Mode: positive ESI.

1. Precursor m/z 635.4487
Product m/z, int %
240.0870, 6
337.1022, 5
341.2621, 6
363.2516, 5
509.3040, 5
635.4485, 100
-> The ion is C35H64NaO8+. This scan alone may not settle the call. Eluted at 665 s.

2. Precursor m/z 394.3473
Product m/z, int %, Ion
134.0961, 22, C9H12N+
135.0991, 3, 
182.8989, 1, 
282.2185, 4, 
322.2550, 4, 
323.2606, 4, C23H33N+•
324.2609, 1, 
325.2658, 1, 
329.2495, 1, 
394.3477, 100, C28H44N+ precursor
-> Likely DODPA, CC(C)(C)CC(C)(C)c1ccc(Nc2ccc(C(C)(C)CC(C)(C)C)cc2)cc1 (C28H43N, [M+H]+). Likely class: Benzene and substituted derivatives. This scan alone may not settle the call. Confidence 0.76. Eluted at 659 s.
Structure candidates for C28H43N [M+H]+, most likely first: DODPA, CC(C)(C)CC(C)(C)c1ccc(Nc2ccc(C(C)(C)CC(C)(C)C)cc2)cc1, p=76%; CCC(C)CC(C)(C)c1ccc(Nc2ccc(C(C)(C)CC(C)(C)C)cc2)cc1, p=7%; none of these, p=17%

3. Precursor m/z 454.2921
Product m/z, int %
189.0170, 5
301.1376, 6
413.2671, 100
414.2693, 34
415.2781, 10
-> Ranked ion formulas (unconfirmed): C23H40N3O6+ 0.14. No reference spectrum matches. Eluted at 600 s.

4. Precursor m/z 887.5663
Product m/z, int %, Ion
515.2449, 5, 
533.2529, 6, C33H33N4O3+
575.2562, 7, C36H35N2O5+
576.2687, 10, 
592.2631, 7, 
593.2767, 7, C35H37N4O5+
827.5370, 11, C54H71N2O5+ loss of CH4N2O
828.5422, 12, C54H72N2O5+•
885.5540, 4, 
887.5680, 100, C55H75N4O6+ precursor
-> Tentative composition C55H75N4O6+. This scan alone may not settle the call. Confidence 0.73. Eluted at 690 s.

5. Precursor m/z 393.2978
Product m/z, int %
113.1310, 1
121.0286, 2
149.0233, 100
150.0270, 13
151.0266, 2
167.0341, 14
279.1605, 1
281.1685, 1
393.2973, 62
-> Ion C22H42NaO4+, likely [M+Na]+ of C22H42O4; structure open. Eluted at 597 s.

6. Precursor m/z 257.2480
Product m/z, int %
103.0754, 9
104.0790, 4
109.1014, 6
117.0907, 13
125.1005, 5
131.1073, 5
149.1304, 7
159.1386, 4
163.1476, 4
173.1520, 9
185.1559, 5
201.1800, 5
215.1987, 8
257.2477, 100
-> Ion C16H33O2+, likely [M+H]+ of C16H32O2; structure open. Eluted at 522 s.

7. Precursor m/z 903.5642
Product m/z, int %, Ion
459.2145, 21, 
473.2329, 20, 
474.2407, 16, 
515.2386, 15, C30H33N3O5+•
519.2373, 12, 
547.2731, 13, C34H35N4O3+
548.2726, 16, C31H38N3O6+
575.2659, 59, C35H35N4O4+
576.2732, 16, 
577.2646, 18, C31H37N4O7+
593.2757, 19, C35H37N4O5+
661.3025, 78, C39H41N4O6+
662.3111, 30, C41H44NO7+
903.5645, 100, C55H75N4O7+ precursor
-> Tentative composition C55H75N4O7+. This scan alone may not settle the call. Confidence 0.71. Eluted at 689 s.

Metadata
Organism or sample type: Cyanobacteria
Acquired on: maXis
Dataset: Cyanobacteria Plate 32 33 34
